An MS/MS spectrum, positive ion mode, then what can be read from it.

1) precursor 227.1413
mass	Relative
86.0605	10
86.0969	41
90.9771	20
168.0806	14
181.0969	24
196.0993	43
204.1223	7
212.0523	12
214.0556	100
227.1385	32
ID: Mass differences fit CH5N to 196.0993. Small ions: 86.0969 C5H12N+, 86.0605 C4H8NO+. Commonly read as 86.0969 (leucine or isoleucine immonium), though other structures fit. Formula: undetermined. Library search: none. RT 2.8 min.

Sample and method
Organism: Rothia sp.
Acquired on: Q-Exactive
Preparation in this study: Methanol extracts of Rothia isolates analysed by non-targeted LC-MS/MS on a Q-Exactive.
Strain: isolate 32
Extract: methanol
Data set: Rothia Isolates
Tags: Metabolic profile, Rothia, Valinomycin, non-targeted LC-MS/MS
